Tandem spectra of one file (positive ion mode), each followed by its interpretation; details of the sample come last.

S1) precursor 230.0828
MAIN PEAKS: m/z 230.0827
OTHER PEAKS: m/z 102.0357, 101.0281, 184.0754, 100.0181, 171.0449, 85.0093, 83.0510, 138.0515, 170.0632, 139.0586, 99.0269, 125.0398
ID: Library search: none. Candidate ion formulas, none certain: C10H16NO3S+, score 0.81. Top candidate: [M+H]+ of C10H15NO3S. Mass differences fit CH2O2 to 184.0754. Elutes at 41 s.

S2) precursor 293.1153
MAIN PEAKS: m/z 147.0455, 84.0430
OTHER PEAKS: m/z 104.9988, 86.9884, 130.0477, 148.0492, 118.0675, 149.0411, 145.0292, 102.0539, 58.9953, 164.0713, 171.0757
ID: Fragment formulas: 147.0455 C6H11O2S+, 84.0430 C4H6NO+. [M+H]+ of C11H20N2O5S, probably CCCSCC(NC(=O)CCC(N)C(=O)O)C(=O)O. Likely class: Carboxylic acids and derivatives. Estimated probability 0.74. Elutes at 78 s.
Ranked candidates for C11H20N2O5S [M+H]+: CCCSCC(NC(=O)CCC(N)C(=O)O)C(=O)O: 74%; not listed: 26%

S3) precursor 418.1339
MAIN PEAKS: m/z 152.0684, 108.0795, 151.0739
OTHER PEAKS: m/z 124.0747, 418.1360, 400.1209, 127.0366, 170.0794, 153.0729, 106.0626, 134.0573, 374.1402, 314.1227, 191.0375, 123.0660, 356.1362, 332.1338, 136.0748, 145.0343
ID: Main product ions: 400.1209 C17H22NO10+, 152.0684 C8H10NO2+, 151.0739 C9H11O2+, 127.0366 C6H7O3+, 124.0747 C7H10NO+, 108.0795 C7H10N+. Likely Cc1ncc(COC2OC(COC(=O)CC(=O)O)C(O)C(O)C2O)c(CO)c1O or a close isomer (C17H23NO11, [M+H]+). Likely class: Pyridines and derivatives. Estimated probability 0.74. Elutes at 26 s.
Ranked candidates for C17H23NO11 [M+H]+: Cc1ncc(COC2OC(COC(=O)CC(=O)O)C(O)C(O)C2O)c(CO)c1O: 74%; not listed: 26%

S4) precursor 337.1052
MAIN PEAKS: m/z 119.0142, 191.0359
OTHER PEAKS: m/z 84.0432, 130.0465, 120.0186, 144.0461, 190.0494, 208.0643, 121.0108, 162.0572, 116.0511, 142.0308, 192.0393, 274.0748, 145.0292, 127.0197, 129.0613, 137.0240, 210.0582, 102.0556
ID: Likely Glutamyl-S-(C4H7O2)-Cysteine, CC(CSCC(NC(=O)CCC(N)C(=O)O)C(=O)O)C(=O)O or a close isomer (C12H20N2O7S, [M+H]+). Likely class: Carboxylic acids and derivatives. Estimated probability 0.89. Elutes at 35 s.
Ranked candidates for C12H20N2O7S [M+H]+: Glutamyl-S-(C4H7O2)-Cysteine, CC(CSCC(NC(=O)CCC(N)C(=O)O)C(=O)O)C(=O)O: 28%; not listed: 72%

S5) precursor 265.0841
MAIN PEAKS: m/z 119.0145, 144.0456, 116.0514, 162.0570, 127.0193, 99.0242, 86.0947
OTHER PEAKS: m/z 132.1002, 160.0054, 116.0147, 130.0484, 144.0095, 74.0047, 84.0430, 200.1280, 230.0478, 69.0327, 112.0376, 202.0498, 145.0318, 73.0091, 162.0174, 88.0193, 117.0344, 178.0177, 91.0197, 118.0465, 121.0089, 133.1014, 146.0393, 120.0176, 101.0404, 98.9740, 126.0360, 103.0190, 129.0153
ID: Fragment formulas: 162.0570 C6H12NO2S+, 144.0456 C6H10NOS+, 119.0145 C4H7O2S+, 116.0514 C5H10NS+. [M+H]+ of C9H16N2O5S; a weak lead is CC(CSCC(N)C(=O)NCC(=O)O)C(=O)O or something close to it. Likely class: Carboxylic acids and derivatives. Estimated probability 0.63. Elutes at 24 s.
Ranked candidates for C9H16N2O5S [M+H]+: CC(CSCC(N)C(=O)NCC(=O)O)C(=O)O: 63%; not listed: 37%

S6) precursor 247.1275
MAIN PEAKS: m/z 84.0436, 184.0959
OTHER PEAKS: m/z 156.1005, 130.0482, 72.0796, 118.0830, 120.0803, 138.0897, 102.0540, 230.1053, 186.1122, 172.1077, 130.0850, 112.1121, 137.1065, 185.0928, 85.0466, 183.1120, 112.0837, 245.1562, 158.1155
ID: Tentatively gamma-glutamylvaline, CC(C)C(NC(=O)CCC(N)C(=O)O)C(=O)O (C10H18N2O5, [M+H]+). Likely class: Carboxylic acids and derivatives. Estimated probability 0.55. Elutes at 30 s.
Ranked candidates for C10H18N2O5 [M+H]+: gamma-glutamylvaline, CC(C)C(NC(=O)CCC(N)C(=O)O)C(=O)O: 55%; 2-amino-5-[[(1S)-1-carboxybutyl]amino]-5-oxopentanoic acid, CCCC(NC(=O)CCC(N)C(=O)O)C(=O)O: 4%; H-glu-val-oh, CC(C)C(NC(=O)C(N)CCC(=O)O)C(=O)O: 3%; not listed: 38%

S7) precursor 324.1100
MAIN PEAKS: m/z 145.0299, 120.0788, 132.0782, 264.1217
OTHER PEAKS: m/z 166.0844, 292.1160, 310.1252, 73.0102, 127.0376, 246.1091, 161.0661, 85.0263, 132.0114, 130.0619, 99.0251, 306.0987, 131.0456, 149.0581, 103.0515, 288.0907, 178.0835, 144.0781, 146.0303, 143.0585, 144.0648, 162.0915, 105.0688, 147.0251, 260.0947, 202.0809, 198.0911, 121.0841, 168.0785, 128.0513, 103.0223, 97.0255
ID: Ion formula probably C12H22NO7S+. Estimated probability 0.69. Elutes at 30 s.
Ranked candidates for C12H21NO7S [M+H]+: C=CCSCC(NCC(=O)C(O)C(O)C(O)CO)C(=O)O: 41%; C=CCSCC(NCC1(O)OCC(O)C(O)C1O)C(=O)O: 8%; C=CCSCC(NC1(CO)OC(CO)C(O)C1O)C(=O)O: 3%; not listed: 48%

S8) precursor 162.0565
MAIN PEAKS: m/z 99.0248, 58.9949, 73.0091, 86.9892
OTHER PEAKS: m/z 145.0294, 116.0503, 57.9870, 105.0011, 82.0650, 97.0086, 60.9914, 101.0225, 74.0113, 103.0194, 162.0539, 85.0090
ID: Peaks explained: 99.0248 C5H7S+, 58.9949 C2H3S+. C6H12NO2S+; most likely C6H11NO2S as [M+H]+. No structure assigned. Estimated probability 0.82. Elutes at 27 s.
Ranked candidates for C6H11NO2S [M+H]+: CC1(C)NC(C(=O)O)CS1: 8%; S-1-Propenyl-cysteine, CC=CSCC(N)C(=O)O: 6%; not listed: 86%

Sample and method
Source given for the study: food metagenome
Mass spectrometer: maXis
Method: dilution 1x
Data set: GFOP - subsets - Qemistree
Keywords: food, global foodomics
